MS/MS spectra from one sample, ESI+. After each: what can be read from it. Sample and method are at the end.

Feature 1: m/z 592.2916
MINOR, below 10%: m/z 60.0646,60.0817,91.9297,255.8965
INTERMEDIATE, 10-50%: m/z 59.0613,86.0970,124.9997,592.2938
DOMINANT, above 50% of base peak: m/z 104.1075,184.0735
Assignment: Fragments with one fitting formula: 104.1075 C5H14NO+, 86.0970 C5H12N+, 60.0817 C3H10N+, 59.0613 C2H7N2+. Observed at 238 s.

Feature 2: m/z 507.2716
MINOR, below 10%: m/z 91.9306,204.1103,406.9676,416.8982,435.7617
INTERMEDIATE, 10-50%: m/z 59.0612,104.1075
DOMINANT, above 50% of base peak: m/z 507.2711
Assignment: Best ion formula, uncertain: C29H40NaO6+. This ion alone may not settle the call. Observed at 239 s.

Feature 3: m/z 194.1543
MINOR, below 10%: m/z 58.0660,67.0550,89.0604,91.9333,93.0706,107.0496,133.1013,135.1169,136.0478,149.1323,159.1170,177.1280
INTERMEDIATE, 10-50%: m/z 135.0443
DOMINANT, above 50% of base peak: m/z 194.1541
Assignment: Ion C12H20NO+, likely [M+H]+ of C12H19NO; structure open. Observed at 239 s.

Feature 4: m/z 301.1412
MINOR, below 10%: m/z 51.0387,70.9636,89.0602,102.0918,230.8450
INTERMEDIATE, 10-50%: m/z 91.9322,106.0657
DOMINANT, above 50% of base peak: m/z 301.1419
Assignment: Fragments with one fitting formula: 106.0657 C7H8N+, 89.0602 C4H9O2+. Observed at 242 s.

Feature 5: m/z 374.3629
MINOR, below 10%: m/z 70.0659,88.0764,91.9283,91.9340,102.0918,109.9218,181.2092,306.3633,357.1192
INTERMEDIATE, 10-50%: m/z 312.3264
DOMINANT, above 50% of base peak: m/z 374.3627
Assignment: Best ion formula, uncertain: C22H48NO3+. (p = 0.64). Observed at 243 s.
Assigned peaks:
70.0659 C4H8N+
88.0764 C4H10NO+
102.0918 C5H12NO+
312.3264 C20H42NO+ (C2H6O2 lost)
374.3627 C22H48NO3+ precursor
Possible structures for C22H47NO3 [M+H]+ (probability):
2-[hexadecyl-[2-(2-hydroxyethoxy)ethyl]amino]ethanol, CCCCCCCCCCCCCCCCN(CCO)CCOCCO, p=46%
not listed, p=54%

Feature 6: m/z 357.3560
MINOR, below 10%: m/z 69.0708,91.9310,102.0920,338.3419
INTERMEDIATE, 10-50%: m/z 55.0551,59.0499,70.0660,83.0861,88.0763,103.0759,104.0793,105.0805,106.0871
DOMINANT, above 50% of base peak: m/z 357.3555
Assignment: Fragments with one fitting formula: 106.0871 C4H12NO2+, 88.0763 C4H10NO+, 83.0861 C6H11+, 70.0660 C4H8N+, 69.0708 C5H9+, 59.0499 C3H7O+, 55.0551 C4H7+. Observed at 243 s.

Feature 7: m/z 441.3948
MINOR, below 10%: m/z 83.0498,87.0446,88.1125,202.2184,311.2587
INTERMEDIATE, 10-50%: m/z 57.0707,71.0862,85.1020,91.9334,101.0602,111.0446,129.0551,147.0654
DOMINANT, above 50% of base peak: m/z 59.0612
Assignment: Ion C27H53O4+, likely [M+H]+ of C27H52O4; structure open. Likely class: Fatty Acyls. (p = 0.89). Observed at 244 s.
Assigned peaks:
57.0707 C4H9+
71.0862 C5H11+
83.0498 C5H7O+
85.1020 C6H13+
87.0446 C4H7O2+
101.0602 C5H9O2+
111.0446 C6H7O2+
129.0551 C6H9O3+
147.0654 C6H11O4+
311.2587 C19H35O3+ (C8H18O lost)
Possible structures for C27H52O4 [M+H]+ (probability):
CCCCCCCCCCCCCOC(=O)CCCCC(=O)OCCCCCCCC (in silico), p=14%
not listed, p=86%

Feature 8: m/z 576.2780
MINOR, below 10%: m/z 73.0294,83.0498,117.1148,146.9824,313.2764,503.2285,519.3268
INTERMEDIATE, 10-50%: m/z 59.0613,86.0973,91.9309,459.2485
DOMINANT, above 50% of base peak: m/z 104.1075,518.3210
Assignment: Fragments with one fitting formula: 104.1075 C5H14NO+, 86.0973 C5H12N+, 73.0294 C3H5O2+, 59.0613 C2H7N2+. Observed at 247 s.

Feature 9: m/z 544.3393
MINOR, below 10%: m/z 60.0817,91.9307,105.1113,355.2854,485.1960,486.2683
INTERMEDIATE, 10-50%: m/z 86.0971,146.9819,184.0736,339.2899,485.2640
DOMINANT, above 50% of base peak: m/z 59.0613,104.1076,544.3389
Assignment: Ion C26H52NNaO7P+, likely [M+Na]+ of C26H52NO7P; structure open. Likely class: Glycerophospholipids. (p = 0.77). Observed at 248 s.
Assigned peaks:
86.0971 C5H12N+
104.1076 C5H14NO+
146.9819 C2H5NaO4P+
485.2640 C23H43NaO7P+ (C3H9N lost)
544.3389 C26H52NNaO7P+ precursor

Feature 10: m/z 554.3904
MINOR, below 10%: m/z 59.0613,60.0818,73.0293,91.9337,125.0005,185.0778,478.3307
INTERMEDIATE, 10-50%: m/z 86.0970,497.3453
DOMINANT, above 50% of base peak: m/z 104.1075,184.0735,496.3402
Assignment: Ion C26H57N3O7P+, likely [M+NH4]+ of C26H53N2O7P; structure open. (p = 0.72). Observed at 249 s.
Assigned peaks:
60.0818 C3H10N+
86.0970 C5H12N+
104.1075 C5H14NO+
125.0005 C2H6O4P+
478.3307 C24H49NO6P+ (C2H8N2O lost)
496.3402 C24H51NO7P+ (C2H6N2 lost)

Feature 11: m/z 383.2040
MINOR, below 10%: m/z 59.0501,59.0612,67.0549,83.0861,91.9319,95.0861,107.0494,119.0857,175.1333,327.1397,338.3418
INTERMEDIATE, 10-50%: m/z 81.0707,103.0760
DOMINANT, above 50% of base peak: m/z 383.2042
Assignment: [M+Na]+ of C18H32O7, probably Tributyl citrate, CCCCOC(=O)CC(O)(CC(=O)OCCCC)C(=O)OCCCC. A better scan would help confirm this. (p = 0.72). Observed at 250 s.
Assigned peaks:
59.0501 C3H7O+
67.0549 C5H7+
81.0707 C6H9+
83.0861 C6H11+
95.0861 C7H11+
103.0760 C5H11O2+
107.0494 C7H7O+
119.0857 C9H11+
175.1333 C9H19O3+
383.2042 C18H32NaO7+ precursor
Possible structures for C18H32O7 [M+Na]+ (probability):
Tributyl citrate, CCCCOC(=O)CC(O)(CC(=O)OCCCC)C(=O)OCCCC, p=72%
not listed, p=28%

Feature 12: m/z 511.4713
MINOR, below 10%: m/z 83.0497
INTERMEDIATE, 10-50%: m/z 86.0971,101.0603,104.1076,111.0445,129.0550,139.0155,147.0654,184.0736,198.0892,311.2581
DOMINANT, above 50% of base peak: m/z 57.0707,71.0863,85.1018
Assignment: Fragments with one fitting formula: 104.1076 C5H14NO+, 86.0971 C5H12N+, 85.1018 C6H13+, 71.0863 C5H11+, 57.0707 C4H9+. Observed at 253 s.

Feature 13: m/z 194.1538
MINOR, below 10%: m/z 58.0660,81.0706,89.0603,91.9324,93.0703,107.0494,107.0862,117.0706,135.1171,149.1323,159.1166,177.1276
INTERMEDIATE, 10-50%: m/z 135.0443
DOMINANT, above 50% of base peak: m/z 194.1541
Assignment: Ion C12H20NO+, likely [M+H]+ of C12H19NO; structure open. Observed at 254 s.

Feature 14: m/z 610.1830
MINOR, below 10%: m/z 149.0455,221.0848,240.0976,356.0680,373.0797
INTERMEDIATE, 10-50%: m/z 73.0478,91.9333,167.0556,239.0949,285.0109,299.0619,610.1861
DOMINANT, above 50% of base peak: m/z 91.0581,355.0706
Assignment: Reads as siloxane background ion. (p = 0.95). Observed at 254 s.

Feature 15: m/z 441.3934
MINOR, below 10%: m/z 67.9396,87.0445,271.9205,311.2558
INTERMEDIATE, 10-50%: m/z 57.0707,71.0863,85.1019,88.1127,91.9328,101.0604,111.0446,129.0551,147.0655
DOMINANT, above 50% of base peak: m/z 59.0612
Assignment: Ion C27H53O4+, likely [M+H]+ of C27H52O4; structure open. Likely class: Fatty Acyls. (p = 0.89). Observed at 255 s.
Assigned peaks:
57.0707 C4H9+
71.0863 C5H11+
85.1019 C6H13+
87.0445 C4H7O2+
101.0604 C5H9O2+
111.0446 C6H7O2+
129.0551 C6H9O3+
147.0655 C6H11O4+
Possible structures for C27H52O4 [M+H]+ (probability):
CCCCCCCCCCCCCOC(=O)CCCCC(=O)OCCCCCCCC (in silico), p=14%
not listed, p=86%

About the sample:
Organism: Homo sapiens
Acquired on: Q-Exactive
Preparation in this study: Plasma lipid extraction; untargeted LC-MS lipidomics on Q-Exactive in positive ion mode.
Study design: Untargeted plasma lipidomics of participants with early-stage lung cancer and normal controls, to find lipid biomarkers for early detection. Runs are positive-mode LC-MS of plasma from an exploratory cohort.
Clinical group: early-stage lung cancer
Material: plasma
Method: positive mode LC-MS, Q-Exactive
Dataset: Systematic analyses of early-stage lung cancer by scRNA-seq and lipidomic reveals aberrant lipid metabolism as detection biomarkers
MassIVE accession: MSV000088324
